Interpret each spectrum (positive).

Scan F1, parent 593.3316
136.0755 14 C8H10NO+
164.0703 14 C9H10NO2+
211.1225 13 C14H15N2+
225.1379 10 C15H17N2+
271.1435 9 C16H19N2O2+
285.1589 31 C17H21N2O2+
343.1641 56 C19H23N2O4+
344.1714 100 C19H24N2O4+•
468.2473 16 C26H34N3O5+
593.3312 90 C33H45N4O6+ (precursor)
Call: Likely formula C33H44N4O6 ([M+H]+, ion C33H45N4O6+). Class: Tetrapyrroles and derivatives. Estimated probability 0.74. Observed at 286 s.
Possible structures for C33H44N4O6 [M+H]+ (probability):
  0.17 CCC1=C(C)C(CC2=NC(=Cc3[nH]c(CC4NC(=O)C(C)C4CC)c(C)c3CCC(=O)O)C(CCC(=O)O)=C2C)NC1=O (in silico)
  0.83 none of these

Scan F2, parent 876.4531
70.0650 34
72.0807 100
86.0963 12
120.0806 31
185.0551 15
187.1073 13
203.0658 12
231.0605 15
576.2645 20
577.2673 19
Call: Likely formula C41H62N8O13 ([M+H]+, ion C41H63N8O13+). Class: Polypeptides. What was isolated is the M+1 isotope of that ion. Estimated probability 0.88. Observed at 281 s.

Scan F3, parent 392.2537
79.0541 16 C6H7+
85.0282 14 C4H5O2+
86.0963 100 C5H12N+
93.0698 21 C7H9+
120.0807 82 C8H10N+
135.1166 50 C10H15+
195.1376 47 C12H19O2+
199.1802 17 C11H23N2O+
233.1641 36 C14H21N2O+
261.1591 15 C15H21N2O2+
Call: [M+H]+ of C21H33N3O4; a weak lead is Leu-Phe-Ile, CCC(C)C(NC(=O)C(Cc1ccccc1)NC(=O)C(N)CC(C)C)C(=O)O or something close to it. This scan alone may not settle the call. Estimated probability 0.52. Observed at 280 s.
Possible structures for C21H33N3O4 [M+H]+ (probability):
  0.08 Ile-Phe-Ile, CCC(C)C(N)C(=O)NC(Cc1ccccc1)C(=O)NC(C(=O)O)C(C)CC
  0.06 Leu-Phe-Ile, CCC(C)C(NC(=O)C(Cc1ccccc1)NC(=O)C(N)CC(C)C)C(=O)O
  0.04 Leu-Phe-Leu, CC(C)CC(N)C(=O)NC(Cc1ccccc1)C(=O)NC(CC(C)C)C(=O)O
  0.82 none of these

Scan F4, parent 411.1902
72.0807 5 C4H10N+
117.0333 22 C8H5O+
119.0490 13 C8H7O+ from *C=Cc1ccc(O)cc1
145.0282 62 C9H5O2+
147.0438 56 C9H7O2+ coumaroyl acylium
149.0595 9 C9H9O2+
177.0543 100 C10H9O3+ feruloyl acylium
235.1436 30 C13H19N2O2+ from *NCCCCNC(=O)C=Cc1ccc(O)cc1
265.1540 22 C14H21N2O3+
411.1897 6 C23H27N2O5+ (precursor)
Call: [M+H]+ of C23H26N2O5, probably COc1cc(C=CC(=O)NCCCCNC(=O)C=Cc2ccc(O)cc2)ccc1O. Class: Cinnamic acids and derivatives. Estimated probability 0.73. Observed at 284 s.
Possible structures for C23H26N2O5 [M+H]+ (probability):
  0.73 COc1cc(C=CC(=O)NCCCCNC(=O)C=Cc2ccc(O)cc2)ccc1O
  0.04 Coumaroyl feruloylputrescine, COc1cc(C=CC(=O)N(CCCCN)C(=O)C=Cc2ccc(O)cc2)ccc1O
  0.23 none of these

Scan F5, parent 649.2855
122.0598 15 C7H8NO+
140.0703 15 C7H10NO2+
204.0650 17 C11H10NO3+
227.1169 15 C14H15N2O+
287.1378 17 C16H19N2O3+
305.1489 71 C16H21N2O4+
418.1748 17 C24H24N3O4+
476.1797 22 C26H26N3O6+
477.1892 16 C28H29O7+
617.2578 100 C33H37N4O8+
Call: Likely formula C34H40N4O9 ([M+H]+, ion C34H41N4O9+). Estimated probability 0.71. Observed at 285 s.

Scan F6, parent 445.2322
55.0544 3
72.0807 68 C4H10N+
86.0960 6 C5H12N+
89.0594 3
137.0595 100 C8H9O2+
179.0701 15 C10H11O3+
249.1593 4
250.1432 58 C14H20NO3+
267.1697 43 C14H23N2O3+
445.2321 44 C24H33N2O6+ (precursor)
Call: [M+H]+ of C24H32N2O6; best candidate, uncertain: JBIR-94, COc1cc(CCC(=O)NCCCCNC(=O)CCc2ccc(O)c(OC)c2)ccc1O. Class: Phenols. Estimated probability 0.68. Observed at 282 s.
Possible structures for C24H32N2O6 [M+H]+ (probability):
  0.68 JBIR-94, COc1cc(CCC(=O)NCCCCNC(=O)CCc2ccc(O)c(OC)c2)ccc1O
  0.32 none of these

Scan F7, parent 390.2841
58.0653 10 C3H8N+
85.0282 6 C4H5O2+
86.0599 39 C4H8NO+
104.0704 83 C4H10NO2+
121.0646 100 C8H9O+
141.0181 5 C6H5O4+
174.1483 5 C9H20NO2+
197.0627 23
204.1597 11 C10H22NO3+
390.2832 29 C20H40NO6+ (precursor)
Call: Ion formula probably C20H40NO6+. This scan alone may not settle the call. Estimated probability 0.87. Observed at 285 s.

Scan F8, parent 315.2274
69.0698 46 C5H9+
79.0541 25 C6H7+
81.0698 40 C6H9+
93.0698 48 C7H9+
121.1009 51 C9H13+
139.1115 58 C9H15O+
203.1271 100 C10H19O4+
259.1896 52 C14H27O4+
282.0502 25
297.0752 39
Call: Ion formula probably C16H31N2O4+. The call may need more than this one scan. Estimated probability 0.55. Observed at 282 s.

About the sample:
Sample origin: Mus musculus
Instrument: Q Exactive
Preparation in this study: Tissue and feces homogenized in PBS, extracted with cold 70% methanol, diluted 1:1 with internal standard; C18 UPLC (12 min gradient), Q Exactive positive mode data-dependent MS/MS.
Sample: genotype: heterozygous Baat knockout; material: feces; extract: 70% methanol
Title: BAAT knockout mouse metabolome
